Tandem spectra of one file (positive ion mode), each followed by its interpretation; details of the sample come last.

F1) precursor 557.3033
    102.0647=107
    105.0733=111 [C5H13S+]
    109.1030=189 [C8H13+]
    121.1047=107
    123.1174=219 [C9H15+]
    125.1280=114
    127.1509=109
    138.1415=105
    151.1446=116
    201.1738=116
    209.0764=112
    221.2281=129 [C16H29+]
    239.2371=615 [C16H31O+]
    240.2417=158
    257.2434=210
    258.2480=154
    302.1406=140
    313.2745=999 [C19H37O3+]
    314.2780=315
    315.2759=158
    331.2885=105
    387.2912=337 [C22H43O3S+]
Result: A weak lead: SQMG 16:0, C25H48O11S, [M+H]+. A better scan would help confirm this. Estimated probability 0.59. Elutes at 6.4 min.

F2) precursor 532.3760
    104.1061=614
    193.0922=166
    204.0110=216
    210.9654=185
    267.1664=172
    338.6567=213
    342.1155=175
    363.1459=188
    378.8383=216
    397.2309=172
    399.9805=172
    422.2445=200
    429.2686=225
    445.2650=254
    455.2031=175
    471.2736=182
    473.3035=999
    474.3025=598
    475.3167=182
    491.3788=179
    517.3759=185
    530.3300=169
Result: Composition C26H56NNaO6P+; not identified further. A better scan would help confirm this. Elutes at 7.0 min.

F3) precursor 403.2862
    117.0656=133
    124.0438=114
    127.1081=144
    155.0102=147
    160.0810=158
    160.1238=147
    169.0541=188
    173.1306=174
    179.1473=242
    186.1398=218
    191.1556=136
    222.1074=150
    273.1523=125
    307.2294=144 [C19H31O3+ loss of C4H9NaO]
    331.2562=131
    363.2920=300 [C23H39O3+ loss of HNaO]
    364.2920=283
    369.2111=196
    375.1903=114
    385.2717=999 [C23H38NaO3+ loss of H2O]
    386.2749=501
    387.2694=131
Result: Best ion formula, uncertain: C23H40NaO4+. A better scan would help confirm this. Estimated probability 0.79. Elutes at 8.0 min.

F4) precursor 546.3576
    104.1063=315 [C5H14NO+]
    105.1108=129
    109.0981=131
    146.9837=145 [C4H4O4P+]
    179.1096=148
    180.0671=133
    184.0770=211 [C12H10NO+]
    207.9973=160 [C3H8NNaO6P+]
    233.0252=160
    256.9409=121
    262.0864=129
    313.2123=165 [C14H34O5P+]
    341.2979=349
    397.2261=119
    443.2609=250
    461.2676=189 [C21H43NaO7P+ loss of C5H11N]
    487.2831=999 [C23H45NaO7P+ loss of C3H9N]
    488.2788=257 [C22H44NNaO7P+ loss of C4H10]
    489.2757=199
    527.1987=121
    544.3297=124
    546.3553=160 [C26H54NNaO7P+ precursor]
Result: Probably LPC 18:0, C26H54NO7P, as [M+Na]+. A better scan would help confirm this. Estimated probability 0.78. Elutes at 6.8 min.

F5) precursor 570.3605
    104.1062=241 [C5H14NO+]
    105.1112=27
    106.0468=38
    121.1000=36
    125.0005=44 [C2H6O4P+]
    173.0188=32
    184.0735=999
    185.0771=91
    186.0173=32
    258.1110=53
    259.1114=22
    313.2659=29
    387.2877=59 [C25H39O3+]
    400.2980=25
    419.1942=22
    552.3544=56
    570.3557=168 [C30H53NO7P+ precursor]
Result: Probably LPC 22:5, C30H52NO7P, as [M+H]+. Estimated probability 0.85. Elutes at 6.2 min.

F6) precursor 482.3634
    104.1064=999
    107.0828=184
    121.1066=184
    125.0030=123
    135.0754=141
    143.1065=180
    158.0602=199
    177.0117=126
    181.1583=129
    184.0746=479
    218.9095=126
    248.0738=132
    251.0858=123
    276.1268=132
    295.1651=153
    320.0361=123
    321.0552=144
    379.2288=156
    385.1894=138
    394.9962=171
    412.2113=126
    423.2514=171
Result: Best ion formula, uncertain: C24H53NO6P+. This ion alone may not settle the call. Elutes at 6.5 min.

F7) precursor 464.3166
    136.9950=88
    149.0328=88
    161.0920=91
    165.1487=77
    177.0938=156
    193.0807=77
    213.0455=91
    249.0999=76
    249.1784=83
    252.9435=82
    254.0366=88
    260.1216=76
    277.0718=130
    292.3008=999 [C20H38N+]
    293.3022=304
    294.3049=82
    310.3113=121 [C20H40NO+]
    311.3116=195
    318.9085=86
    319.0792=86
    392.2836=77
    464.3125=165 [C23H47NO6P+ precursor]
Result: A weak lead: LPE O-18:2, C23H46NO6P, [M+H]+. Estimated probability 0.55. Elutes at 6.5 min.

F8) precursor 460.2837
    112.9970=183
    120.9656=187
    138.0620=187
    158.9802=211
    159.1182=200 [C12H15+]
    167.0240=221
    176.9931=622
    178.0118=197
    195.0031=294
    199.9637=235
    251.1290=225
    263.2483=187
    303.1932=190
    331.2052=197
    337.2675=200 [C19H38NaO3+]
    355.1581=197
    389.2475=214 [C20H38O5P+ loss of CH6NNaO]
    391.2408=197
    403.2431=194
    417.2395=999 [C19H39NaO6P+ loss of C2H5N]
    418.2394=287
    419.2499=280 [C19H41NaO6P+ loss of C2H3N]
Result: A weak lead: LPE O-16:1, C21H44NO6P, [M+Na]+. A better scan would help confirm this. Estimated probability 0.57. Elutes at 6.4 min.

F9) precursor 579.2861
    133.0225=90
    146.9701=88
    149.0190=151
    212.9869=166
    230.9950=130
    249.0039=264
    250.9994=171
    270.1639=78
    280.2263=80
    296.0173=101
    315.1421=90
    333.2577=84
    341.0468=139
    342.0537=127
    347.1173=85 [C13H24NaO7S+]
    353.2648=999
    353.3520=87
    354.2656=306
    380.7421=91
    389.9617=78
    445.2811=81
    447.9244=84
Result: A weak lead: SQMG 16:0, C25H48O11S, [M+Na]+. A better scan would help confirm this. Estimated probability 0.64. Elutes at 6.3 min.

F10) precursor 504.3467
    104.1053=259 [C5H14NO+]
    146.9809=62 [C2H5NaO4P+]
    164.9955=39
    176.9916=42 [C3H7NaO5P+]
    184.0742=39
    210.9768=42
    218.9864=41
    234.9037=39
    234.9770=40
    240.9943=35
    263.1253=36
    309.1019=36
    358.2209=50
    401.2366=54
    420.2918=38
    433.1970=35
    439.6697=40
    445.2691=999 [C21H43NaO6P+ loss of C3H9N]
    446.2722=329
    447.2698=79
    502.3667=39
    504.3436=93 [C24H52NNaO6P+ precursor]
Result: A weak lead: LPC O-16:0, C24H52NO6P, [M+Na]+. A better scan would help confirm this. Estimated probability 0.51. Elutes at 6.4 min.

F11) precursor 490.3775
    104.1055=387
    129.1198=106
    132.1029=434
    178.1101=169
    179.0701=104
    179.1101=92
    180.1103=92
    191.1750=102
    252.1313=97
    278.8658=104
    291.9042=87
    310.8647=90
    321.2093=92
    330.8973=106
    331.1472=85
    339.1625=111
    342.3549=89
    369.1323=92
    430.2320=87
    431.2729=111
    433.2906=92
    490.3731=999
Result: Best ion formula, uncertain: C26H52NO7+. A better scan would help confirm this. Elutes at 6.3 min.

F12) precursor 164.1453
    91.0643=119
    104.0263=94
    106.0681=113
    107.0686=104
    120.0796=326 [C8H10N+ loss of C3H8]
    121.0831=168
    134.0967=341 [C9H12N+ loss of C2H6]
    135.1045=999
    136.1046=143
    137.1817=116
    146.0958=171
    148.1065=143
    149.1133=183
    151.1960=88
    152.9507=177
Result: C11H18N+; most likely C11H17N as [M+H]+. No structure assigned. A better scan would help confirm this. Estimated probability 0.84. Elutes at 7.7 min.

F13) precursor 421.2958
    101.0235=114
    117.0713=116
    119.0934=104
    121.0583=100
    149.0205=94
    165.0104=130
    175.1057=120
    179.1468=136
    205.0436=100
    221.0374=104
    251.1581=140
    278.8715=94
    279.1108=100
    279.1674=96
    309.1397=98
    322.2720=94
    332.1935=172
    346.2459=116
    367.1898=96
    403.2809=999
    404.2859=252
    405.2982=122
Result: Best ion formula, uncertain: C25H41O5+. Elutes at 7.3 min.

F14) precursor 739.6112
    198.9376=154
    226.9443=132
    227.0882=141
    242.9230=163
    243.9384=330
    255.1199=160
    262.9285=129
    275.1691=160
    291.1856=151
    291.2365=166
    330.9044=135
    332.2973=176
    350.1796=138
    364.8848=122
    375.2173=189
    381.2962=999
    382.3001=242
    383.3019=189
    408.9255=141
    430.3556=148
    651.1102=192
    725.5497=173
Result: Best ion formula, uncertain: C42H84NaO8+. A better scan would help confirm this. Much of the strong signal is not assigned to this ion. Elutes at 8.5 min.

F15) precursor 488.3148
    97.0234=25
    120.9658=99
    145.9964=59 [C2H6NNaO3P+]
    158.9826=27
    164.0103=26
    176.9932=458
    193.0839=24
    195.0058=83
    260.0258=24
    294.3198=53
    312.3366=34
    347.2979=29
    365.3078=84
    366.3083=41
    399.2007=23
    427.2597=63 [C21H41NaO5P+ loss of C2H7NO]
    445.2685=999 [C21H43NaO6P+ loss of C2H5N]
    446.2714=314
    447.2769=107
    448.2726=22
    471.3039=24
    488.3109=26 [C23H48NNaO6P+ precursor]
Result: Best ion formula, uncertain: C23H48NNaO6P+. A better scan would help confirm this. Estimated probability 0.74. Elutes at 7.0 min.

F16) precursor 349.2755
    92.0602=33
    95.0880=40
    107.0829=33
    109.0648=141 [C7H9O+]
    109.8834=39
    110.0670=36
    119.0815=53
    121.1007=40 [C9H13+]
    123.0811=103 [C8H11O+]
    124.0882=62
    134.1013=33
    135.0811=82 [C9H11O+]
    137.0954=75 [C9H13O+]
    148.1209=46
    179.1434=999 [C12H19O+]
    180.1464=118
    193.1561=58
    194.1669=38
    251.1625=34
    261.0408=38
    293.2158=45
    349.2730=64 [C22H37O3+ precursor]
Result: C22H37O3+; most likely C22H36O3 as [M+H]+. No structure assigned. Estimated probability 0.88. Elutes at 7.0 min.
Candidates for C22H36O3 [M+H]+, with the chance of each: 12,15-Epoxy-13,14-dimethyleicosa-10,12,14-trienoic acid, CCCCCc1oc(C=CCCCCCCCCC(=O)O)c(C)c1C 0.50; 10-(4-octylfuran-3-yl)dec-8-enoic acid, CCCCCCCCc1cocc1CC=CCCCCCCC(=O)O 0.04; not listed 0.46

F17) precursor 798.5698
    105.1108=103
    158.9572=102
    184.0743=999
    185.0749=129
    270.1343=102 [C13H20NO5+]
    331.2261=118 [C21H31O3+]
    342.9547=83
    357.0200=122
    359.2609=89
    378.2607=85
    381.2858=107
    386.8435=103
    389.8830=102
    425.2713=105
    441.3107=233
    442.3440=90 [C25H49NO3P+]
    443.2513=92
    491.3383=92 [C29H47O6+]
    615.7902=87
    780.5901=90
    781.5579=94
    798.5768=279
Result: Best ion formula, uncertain: C44H81NO9P+. Estimated probability 0.52. Elutes at 8.5 min.

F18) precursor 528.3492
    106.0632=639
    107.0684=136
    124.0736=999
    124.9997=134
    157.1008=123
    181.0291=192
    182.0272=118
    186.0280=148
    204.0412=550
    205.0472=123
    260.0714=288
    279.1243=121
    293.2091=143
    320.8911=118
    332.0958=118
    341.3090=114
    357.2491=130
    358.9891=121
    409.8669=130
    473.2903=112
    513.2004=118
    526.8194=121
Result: Best ion formula, uncertain: C28H51NO6P+. A better scan would help confirm this. Elutes at 7.1 min.

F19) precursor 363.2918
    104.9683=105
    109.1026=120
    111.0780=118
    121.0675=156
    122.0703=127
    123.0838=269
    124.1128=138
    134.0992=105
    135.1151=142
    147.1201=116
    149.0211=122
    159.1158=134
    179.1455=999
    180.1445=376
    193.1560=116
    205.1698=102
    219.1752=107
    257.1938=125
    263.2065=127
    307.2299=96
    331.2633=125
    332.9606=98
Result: Best ion formula, uncertain: C23H39O3+. A better scan would help confirm this. Much of the strong signal is not assigned to this ion. Elutes at 9.0 min.

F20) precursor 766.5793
    155.1811=59 [C11H23+]
    158.9626=80
    184.0729=999 [C5H15NO4P+]
    185.0735=71
    186.0838=105
    192.9426=55
    208.9436=63
    226.9517=57
    253.8718=65
    361.8419=71
    369.8814=59
    385.2244=66
    402.0283=63
    402.1919=120
    403.1664=84
    403.3154=69
    409.3034=75
    575.4061=61 [C31H60O7P+]
    605.7324=82
    701.3946=69
    763.4597=62
    766.5739=90 [C44H81NO7P+ precursor]
Result: Best ion formula, uncertain: C44H81NO7P+. Likely class: Glycerophospholipids. Estimated probability 0.75. Elutes at 8.7 min.

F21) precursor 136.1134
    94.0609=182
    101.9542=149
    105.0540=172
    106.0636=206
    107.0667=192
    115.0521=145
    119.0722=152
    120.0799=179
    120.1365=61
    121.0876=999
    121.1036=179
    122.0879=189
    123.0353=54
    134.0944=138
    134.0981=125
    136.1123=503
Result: Composition C9H14N+; not identified further. A better scan would help confirm this. Elutes at 7.1 min.

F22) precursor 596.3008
    135.0754=106
    140.9600=99 [CH2O6P+]
    147.1245=89
    189.9869=165 [C3H6NNaO5P+]
    202.0907=96
    207.9975=320 [C3H8NNaO6P+]
    210.0035=89
    251.1268=90
    282.0313=290
    335.2258=85
    389.3102=266
    395.2019=87
    430.3218=84
    471.1992=90
    491.2556=295
    492.9054=95
    507.2602=103
    509.2635=999
    510.2626=410
    525.2176=96 [C24H39NaO9P+ loss of C4H9N]
    535.2688=124
    596.2979=176 [C28H48NNaO9P+ precursor]
Result: A weak lead: LPS 22:4, C28H48NO9P, [M+Na]+. Estimated probability 0.58. Elutes at 6.5 min.

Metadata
Organism: Acropora yongei
Acquired on: maXis
Sample metadata: method: C18 UPLC, positive ESI, maXis Q-TOF; extract: 70% methanol; material: coral tissue extract
Data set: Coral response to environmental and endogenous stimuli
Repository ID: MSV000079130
